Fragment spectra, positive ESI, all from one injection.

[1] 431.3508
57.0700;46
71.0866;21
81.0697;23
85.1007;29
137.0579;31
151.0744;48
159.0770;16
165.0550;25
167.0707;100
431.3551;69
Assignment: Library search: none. Formula: undetermined. Low-mass fragments fit 85.1007 C6H13+, 81.0697 C6H9+, 57.0700 C4H9+. RT = 1416 s

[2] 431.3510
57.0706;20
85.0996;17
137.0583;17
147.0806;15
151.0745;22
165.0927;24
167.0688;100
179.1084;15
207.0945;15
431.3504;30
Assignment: Ion formula C28H47O3+; adduct and structure open. A better scan would help confirm this. RT = 1417 s

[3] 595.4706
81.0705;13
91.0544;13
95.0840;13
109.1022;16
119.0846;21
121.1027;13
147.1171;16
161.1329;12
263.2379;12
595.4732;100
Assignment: Ion formula C39H63O4+; adduct and structure open. A better scan would help confirm this. RT = 1418 s

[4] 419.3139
57.0684;16
71.0858;15 C5H11+
79.0176;12 C5H3O+
79.0535;10 C6H7+
85.1024;9
86.1047;12
109.1014;9 C8H13+
139.1141;8
149.0225;100 C8H5O3+
169.0046;8
Assignment: Ion C26H43O4+, likely [M+H]+ of C26H42O4; structure open. Likely class: Benzene and substituted derivatives. (p = 0.77). RT = 1418 s.
Ranked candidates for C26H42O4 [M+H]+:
- Diisononyl phthalate, CC(C)CCCCCCOC(=O)c1ccccc1C(=O)OCCCCCCC(C)C: 10%
- Maxacalcitol, C=C1C(=CC=C2CCCC3(C)C2CCC3C(C)OCCC(C)(C)O)CC(O)CC1O: 9%
- bis(4,5-dimethylheptyl) benzene-1,2-dicarboxylate, CCC(C)C(C)CCCOC(=O)c1ccccc1C(=O)OCCCC(C)C(C)CC: 6%
- CC(C)CCCCCCCCCCCCOC(=O)c1ccccc1C(=O)OC(C)C: 5%
- 2-(15-methylheptadecoxycarbonyl)benzoic acid, CCC(C)CCCCCCCCCCCCCCOC(=O)c1ccccc1C(=O)O: 4%
- other: 66%

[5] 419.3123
57.0767;10
71.0846;9 C5H11+
72.0869;8
85.1017;40 C6H13+
95.0859;17 C7H11+
117.9642;12
137.0027;8
149.0226;100 C8H5O3+
159.0073;9
168.9755;8
Assignment: Ion formula probably C26H43O4+. Likely class: Benzene and substituted derivatives. (p = 0.84). RT = 1423 s.
Ranked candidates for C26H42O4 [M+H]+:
- Diisononyl phthalate, CC(C)CCCCCCOC(=O)c1ccccc1C(=O)OCCCCCCC(C)C: 7%
- Octyl decyl phthalate, CCCCCCCCCCOC(=O)c1ccccc1C(=O)OCCCCCCCC: 4%
- CCCC(C)CC(C)COC(=O)c1ccccc1C(=O)OCCCC(C)CC(C)C: 4%
- Dinonyl phthalate, CCCCCCCCCOC(=O)c1ccccc1C(=O)OCCCCCCCCC: 4%
- CC(C)CCCCCCCCCCCOC(=O)c1ccccc1C(=O)OCC(C)C: 3%
- other: 78%

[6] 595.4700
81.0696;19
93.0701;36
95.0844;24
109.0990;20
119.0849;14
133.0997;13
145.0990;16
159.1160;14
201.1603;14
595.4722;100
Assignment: Ion formula C39H63O4+; adduct and structure open. RT = 1427 s

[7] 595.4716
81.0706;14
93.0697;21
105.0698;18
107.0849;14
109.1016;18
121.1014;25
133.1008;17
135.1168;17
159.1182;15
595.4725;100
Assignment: Ion formula C39H63O4+; adduct and structure open. A better scan would help confirm this. RT = 1427 s

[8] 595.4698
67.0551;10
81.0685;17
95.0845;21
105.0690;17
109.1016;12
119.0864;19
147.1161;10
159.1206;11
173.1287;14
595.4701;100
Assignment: Ion formula C39H63O4+; adduct and structure open. RT = 1428 s

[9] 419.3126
57.0698;23 C4H9+
71.0833;16
79.0531;10 C6H7+
85.1002;12 C6H13+
132.9966;10
148.9464;11
149.0229;100 C8H5O3+
150.0241;14
195.1131;10
203.0048;12
Assignment: Ion C26H43O4+, likely [M+H]+ of C26H42O4; structure open. Likely class: Benzene and substituted derivatives. (p = 0.81). RT = 1428 s

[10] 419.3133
57.0689;11 C4H9+
67.0523;11
71.0845;20 C5H11+
85.1009;14 C6H13+
93.0349;14
93.0685;31
118.0707;13
127.1473;23 C9H19+
129.9867;11
149.0238;100 C8H5O3+
Assignment: Tentatively Diisononyl phthalate, CC(C)CCCCCCOC(=O)c1ccccc1C(=O)OCCCCCCC(C)C or a related isomer (C26H42O4, [M+H]+). Likely class: Benzene and substituted derivatives. (p = 0.68). RT = 1429 s.
Ranked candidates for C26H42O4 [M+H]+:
- Diisononyl phthalate, CC(C)CCCCCCOC(=O)c1ccccc1C(=O)OCCCCCCC(C)C: 7%
- Octyl decyl phthalate, CCCCCCCCCCOC(=O)c1ccccc1C(=O)OCCCCCCCC: 6%
- Dinonyl phthalate, CCCCCCCCCOC(=O)c1ccccc1C(=O)OCCCCCCCCC: 4%
- bis(4,5-dimethylheptyl) benzene-1,2-dicarboxylate, CCC(C)C(C)CCCOC(=O)c1ccccc1C(=O)OCCCC(C)C(C)CC: 4%
- bis(4,6-dimethylheptyl) benzene-1,2-dicarboxylate, CC(C)CC(C)CCCOC(=O)c1ccccc1C(=O)OCCCC(C)CC(C)C: 3%
- other: 76%

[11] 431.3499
57.0696;27 C4H9+
71.0868;30
85.1001;18 C6H13+
137.0600;23 C8H9O2+
151.0751;60 C9H11O2+
161.0965;18 C11H13O+
167.0709;100 C9H11O3+
193.0881;21
207.1008;30 C12H15O3+
431.3521;39 C28H47O3+ (precursor)
Assignment: Ion formula probably C28H47O3+. (p = 0.85). RT = 1429 s

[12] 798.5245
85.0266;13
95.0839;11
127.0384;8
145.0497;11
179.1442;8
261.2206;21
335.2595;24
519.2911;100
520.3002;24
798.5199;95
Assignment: Ion formula probably C43H77NO10P+. A better scan would help confirm this. RT = 1429 s

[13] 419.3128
67.0553;11
71.0842;17
91.0387;11 C3H7O3+
95.0855;17 C7H11+
97.1011;11 C7H13+
144.9892;10
149.0239;100 C8H5O3+
157.0059;10
168.0529;11
287.1348;12
Assignment: Ion formula probably C26H43O4+. Likely class: Benzene and substituted derivatives. (p = 0.58). RT = 1430 s

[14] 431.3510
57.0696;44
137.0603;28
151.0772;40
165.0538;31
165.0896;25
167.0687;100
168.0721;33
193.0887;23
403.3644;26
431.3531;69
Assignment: Ion formula C28H47O3+; adduct and structure open. A better scan would help confirm this. RT = 1430 s

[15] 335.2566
67.0545;60 C5H7+
79.0537;61 C6H7+
81.0694;100 C6H9+
95.0848;77 C7H11+
107.0846;27 C8H11+
109.1004;27 C8H13+
121.1012;71 C9H13+
133.0988;30
261.2190;26
335.2565;68 C21H35O3+ (precursor)
Assignment: Tentatively the lipid MG 18:3 (C21H36O4, [M+H-H2O]+). (p = 0.63). RT = 1430 s

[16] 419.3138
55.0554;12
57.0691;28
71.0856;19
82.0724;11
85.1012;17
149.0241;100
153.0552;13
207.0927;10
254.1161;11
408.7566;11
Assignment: Ion C26H43O4+, likely [M+H]+ of C26H42O4; structure open. RT = 1431 s

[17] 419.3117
57.0687;20
71.0843;20
89.0586;19
91.0377;12
91.0542;12 C7H7+
125.9055;16
131.0851;11 C10H11+
149.0239;100 C8H5O3+
201.0706;12
329.2427;12
Assignment: Ion formula C26H43O4+; adduct and structure open. Likely class: Benzene and substituted derivatives. A better scan would help confirm this. (p = 0.97). RT = 1431 s.
Ranked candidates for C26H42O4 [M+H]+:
- Diisononyl phthalate, CC(C)CCCCCCOC(=O)c1ccccc1C(=O)OCCCCCCC(C)C: 9%
- Octyl decyl phthalate, CCCCCCCCCCOC(=O)c1ccccc1C(=O)OCCCCCCCC: 6%
- Dinonyl phthalate, CCCCCCCCCOC(=O)c1ccccc1C(=O)OCCCCCCCCC: 3%
- other: 82%

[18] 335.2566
57.0342;44 C3H5O+
67.0535;38 C5H7+
69.0696;42 C5H9+
81.0696;100 C6H9+
95.0850;87 C7H11+
109.1015;59 C8H13+
119.0846;30 C9H11+
135.1162;26 C10H15+
159.1162;26 C12H15+
335.2563;99 C21H35O3+ (precursor)
Assignment: Tentatively the lipid MG 18:3 (C21H36O4, [M+H-H2O]+). (p = 0.56). RT = 1432 s

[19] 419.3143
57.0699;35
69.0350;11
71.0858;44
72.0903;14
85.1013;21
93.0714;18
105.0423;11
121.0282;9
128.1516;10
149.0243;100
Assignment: Ion C26H43O4+, likely [M+H]+ of C26H42O4; structure open. RT = 1432 s

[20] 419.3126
57.0688;18 C4H9+
71.0854;26 C5H11+
119.0875;15
123.1144;17
149.0234;100 C8H5O3+
150.0247;14
157.0201;11
168.1302;12
173.0901;14
335.2624;15
Assignment: Ion C26H43O4+, likely [M+H]+ of C26H42O4; structure open. Likely class: Benzene and substituted derivatives. (p = 0.76). RT = 1434 s.
Ranked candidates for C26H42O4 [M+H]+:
- Diisononyl phthalate, CC(C)CCCCCCOC(=O)c1ccccc1C(=O)OCCCCCCC(C)C: 26%
- Octyl decyl phthalate, CCCCCCCCCCOC(=O)c1ccccc1C(=O)OCCCCCCCC: 4%
- other: 70%

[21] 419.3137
57.0711;19
71.0849;72 C5H11+
77.0498;17
95.0863;19 C7H11+
115.0369;14
149.0237;100 C8H5O3+
149.0572;14
150.0247;13
185.0603;15 C12H9O2+
341.1513;13
Assignment: Ion C26H43O4+, likely [M+H]+ of C26H42O4; structure open. Likely class: Benzene and substituted derivatives. (p = 0.84). RT = 1434 s.
Ranked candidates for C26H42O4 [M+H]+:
- Maxacalcitol, C=C1C(=CC=C2CCCC3(C)C2CCC3C(C)OCCC(C)(C)O)CC(O)CC1O: 10%
- Diisononyl phthalate, CC(C)CCCCCCOC(=O)c1ccccc1C(=O)OCCCCCCC(C)C: 6%
- Octyl decyl phthalate, CCCCCCCCCCOC(=O)c1ccccc1C(=O)OCCCCCCCC: 4%
- Bis(3,5,5-trimethylhexyl) phthalate, CC(CCOC(=O)c1ccccc1C(=O)OCCC(C)CC(C)(C)C)CC(C)(C)C: 4%
- other: 76%

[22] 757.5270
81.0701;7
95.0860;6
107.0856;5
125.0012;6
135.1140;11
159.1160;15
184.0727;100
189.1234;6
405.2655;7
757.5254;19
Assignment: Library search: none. Formula: undetermined. Low-mass fragments fit 159.1160 C12H15+, 107.0856 C8H11+, 95.0860 C7H11+, 81.0701 C6H9+. RT = 1435 s

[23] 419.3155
71.0879;27
85.1005;26 C6H13+
93.0718;10
121.1026;6
149.0232;100 C8H5O3+
149.0552;6
150.0252;21
232.0817;6
243.1073;7
262.2282;6
Assignment: Ion C26H43O4+, likely [M+H]+ of C26H42O4; structure open. Likely class: Benzene and substituted derivatives. A better scan would help confirm this. (p = 0.79). RT = 1435 s.
Ranked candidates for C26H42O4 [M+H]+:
- Diisononyl phthalate, CC(C)CCCCCCOC(=O)c1ccccc1C(=O)OCCCCCCC(C)C: 23%
- Octyl decyl phthalate, CCCCCCCCCCOC(=O)c1ccccc1C(=O)OCCCCCCCC: 4%
- Dinonyl phthalate, CCCCCCCCCOC(=O)c1ccccc1C(=O)OCCCCCCCCC: 3%
- other: 70%

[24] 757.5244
81.0686;10
95.0854;19 C7H11+
97.0993;7
109.1012;12 C8H13+
125.0955;7 C8H13O+
135.1183;7
145.1020;7
184.0731;100 C5H15NO4P+
185.0775;9
757.5266;21 C44H74N2O6P+ (precursor)
Assignment: Tentatively the lipid SM 39:8;O3 (C44H75N2O7P, [M+H-H2O]+). (p = 0.56). RT = 1436 s

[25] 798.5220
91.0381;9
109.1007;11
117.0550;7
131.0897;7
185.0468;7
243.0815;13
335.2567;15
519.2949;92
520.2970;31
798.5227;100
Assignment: Ion formula probably C43H77NO10P+. A better scan would help confirm this. RT = 1437 s

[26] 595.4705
81.0700;22 C6H9+
93.0709;11
95.0865;17
107.0860;11 C8H11+
109.1010;13 C8H13+
121.1007;10 C9H13+
135.1164;11 C10H15+
159.1158;11 C12H15+
539.4467;10 C36H59O3+ (C3H4O lost)
595.4719;100 C39H63O4+ (precursor)
Assignment: Ion formula probably C39H63O4+. RT = 1438 s

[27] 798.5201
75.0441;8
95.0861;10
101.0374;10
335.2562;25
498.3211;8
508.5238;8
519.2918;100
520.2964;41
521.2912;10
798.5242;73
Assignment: Ion formula probably C43H77NO10P+. A better scan would help confirm this. RT = 1438 s

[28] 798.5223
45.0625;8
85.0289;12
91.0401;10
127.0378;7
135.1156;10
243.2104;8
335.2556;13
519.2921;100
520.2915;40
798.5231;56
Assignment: Ion formula probably C43H77NO10P+. A better scan would help confirm this. RT = 1438 s

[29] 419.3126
57.0711;15
71.0867;11
93.0691;9 C7H9+
119.0855;11 C9H11+
149.0234;100 C8H5O3+
152.0775;7
157.0994;7
194.0778;7
229.0500;7
283.2007;8
Assignment: Ion C26H43O4+, likely [M+H]+ of C26H42O4; structure open. Likely class: Benzene and substituted derivatives. (p = 0.80). RT = 1439 s.
Ranked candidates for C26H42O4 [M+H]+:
- Diisononyl phthalate, CC(C)CCCCCCOC(=O)c1ccccc1C(=O)OCCCCCCC(C)C: 26%
- Dinonyl phthalate, CCCCCCCCCOC(=O)c1ccccc1C(=O)OCCCCCCCCC: 4%
- Octyl decyl phthalate, CCCCCCCCCCOC(=O)c1ccccc1C(=O)OCCCCCCCC: 3%
- other: 67%

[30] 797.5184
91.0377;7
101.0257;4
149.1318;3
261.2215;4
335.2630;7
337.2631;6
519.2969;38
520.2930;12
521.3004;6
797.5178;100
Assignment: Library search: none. Formula: undetermined. Low-mass fragments fit 149.1318 C11H17+. RT = 1439 s

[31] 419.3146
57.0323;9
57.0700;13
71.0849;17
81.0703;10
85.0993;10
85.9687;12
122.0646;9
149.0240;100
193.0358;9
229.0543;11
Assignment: Ion C26H43O4+, likely [M+H]+ of C26H42O4; structure open. RT = 1442 s

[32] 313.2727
57.0331;47 C3H5O+
57.0704;100 C4H9+
58.0720;27
71.0860;51 C5H11+
95.0845;25 C7H11+
97.0997;28
103.0749;18 C5H11O2+
151.1455;20
258.1256;17
313.2729;53 C19H37O3+ (precursor)
Assignment: Ion formula C19H37O3+; adduct and structure open. A better scan would help confirm this. (p = 0.98). RT = 1443 s

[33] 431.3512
71.0855;28 C5H11+
85.1002;15 C6H13+
123.1163;15 C9H15+
137.0589;38 C8H9O2+
156.0562;17 C11H8O+•
167.0699;100 C9H11O3+
207.1009;20 C12H15O3+
221.1186;30
413.3432;23
431.3531;76 C28H47O3+ (precursor)
Assignment: Ion formula probably C28H47O3+. A better scan would help confirm this. (p = 0.78). RT = 1443 s

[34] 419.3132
57.0701;7 C4H9+
71.0456;7
71.0856;39 C5H11+
79.0541;11 C6H7+
85.1005;19 C6H13+
118.1207;8
146.9825;7
149.0234;100 C8H5O3+
150.0264;9
275.1600;7
Assignment: Ion C26H43O4+, likely [M+H]+ of C26H42O4; structure open. Likely class: Benzene and substituted derivatives. (p = 0.90). RT = 1444 s.
Ranked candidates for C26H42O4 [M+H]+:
- Diisononyl phthalate, CC(C)CCCCCCOC(=O)c1ccccc1C(=O)OCCCCCCC(C)C: 7%
- Maxacalcitol, C=C1C(=CC=C2CCCC3(C)C2CCC3C(C)OCCC(C)(C)O)CC(O)CC1O: 5%
- bis(4,5,5-trimethylhexyl) benzene-1,2-dicarboxylate, CC(CCCOC(=O)c1ccccc1C(=O)OCCCC(C)C(C)(C)C)C(C)(C)C: 3%
- other: 85%

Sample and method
Sample origin: Nepenthes x ventrata
Acquired on: Bruker Daltonics maXis series
Run details: treatment: fed Drosophila melanogaster; material: pitcher tissue; time: 72 h; method: concentrated injection, positive mode; extract: polar (methanol buffer)
Dataset: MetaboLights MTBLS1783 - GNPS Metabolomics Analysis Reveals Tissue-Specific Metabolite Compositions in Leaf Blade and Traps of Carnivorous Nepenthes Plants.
